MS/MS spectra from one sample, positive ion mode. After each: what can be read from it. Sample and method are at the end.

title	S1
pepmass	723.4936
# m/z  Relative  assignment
148.9981  1000  C2H7NaO4P+
167.0073  57
467.2543  158  C23H41NaO6P+
468.2582  57
575.5037  363
576.5061  177
597.4847  675
598.4872  323
599.4927  68
723.4935  843  precursor
Assignment: [M+Na]+ of C39H73O8P; a weak lead is CCCCCC=CCC=CCCCCCCCC(=O)OCC(COP(=O)(O)OCC)OC(=O)CCCCCCCCCCCCCCC or something close to it. Class: Glycerophospholipids. Eluted at 11.0 min.
Candidates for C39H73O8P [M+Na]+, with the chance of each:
- 30% 1-palmitoyl-2-linoleoyl-glycero-3-phosphoethanol, CCCCCC=CCC=CCCCCCCCC(=O)OC(COC(=O)CCCCCCCCCCCCCCC)COP(=O)(O)OCC
- 20% CCCCCC=CCC=CCCCCCCCC(=O)OCC(COP(=O)(O)OCC)OC(=O)CCCCCCCCCCCCCCC
- 4% CCCCCC=CCC=CCCCCCCCC(=O)OC(COC(=O)C(C)CCCCCCCCCCCCC)COP(=O)(O)OCC
- 46% not listed

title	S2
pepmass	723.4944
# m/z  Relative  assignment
148.9978  1000  C2H7NaO4P+
167.0090  67  C2H9NaO5P+
467.2575  110
468.2592  58
575.5052  311  C37H67O4+
576.5055  163
597.4862  631
598.4916  385
599.4957  76
723.4959  861  precursor
Assignment: [M+Na]+ of C39H73O8P; a weak lead is CCCCCC=CCC=CCCCCCCCC(=O)OCC(COP(=O)(O)OCC)OC(=O)CCCCCCCCCCCCCCC or something close to it. Class: Glycerophospholipids. Eluted at 12.1 min.
Candidates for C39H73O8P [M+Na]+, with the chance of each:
- 30% 1-palmitoyl-2-linoleoyl-glycero-3-phosphoethanol, CCCCCC=CCC=CCCCCCCCC(=O)OC(COC(=O)CCCCCCCCCCCCCCC)COP(=O)(O)OCC
- 20% CCCCCC=CCC=CCCCCCCCC(=O)OCC(COP(=O)(O)OCC)OC(=O)CCCCCCCCCCCCCCC
- 4% CCCCCC=CCC=CCCCCCCCC(=O)OC(COC(=O)C(C)CCCCCCCCCCCCC)COP(=O)(O)OCC
- 46% not listed

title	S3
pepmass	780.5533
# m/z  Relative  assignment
146.9828  980  C2H5NaO4P+
184.0738  656
465.2414  100
575.5064  213  C37H67O4+
576.5079  177
597.4850  612
598.4900  334
721.4797  771  C39H71NaO8P+ loss of C3H9N
722.4809  348
780.5516  1000  precursor
Assignment: C42H80NNaO8P+; most likely C42H80NO8P as [M+Na]+. No structure assigned. Class: Glycerophospholipids. Eluted at 13.1 min.

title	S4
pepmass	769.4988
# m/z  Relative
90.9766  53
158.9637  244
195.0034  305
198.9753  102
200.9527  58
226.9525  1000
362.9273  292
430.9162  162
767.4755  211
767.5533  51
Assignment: Best ion formula, uncertain: C40H75NaO10P+. This scan alone may not settle the call. Some main peaks are unassigned, so the spectrum may be mixed. Eluted at 13.1 min.

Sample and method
Source given for the study: food metagenome
Acquired on: maXis
Preparation in this study: Ethanol extraction (FoodOmics protocol); C18 reversed-phase UHPLC; Bruker maXis Impact qTOF, positive polarity, MS and MS/MS.
Time: Day 3
Material: tomato
Method: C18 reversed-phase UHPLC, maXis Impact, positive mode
Extract: ethanol
Study: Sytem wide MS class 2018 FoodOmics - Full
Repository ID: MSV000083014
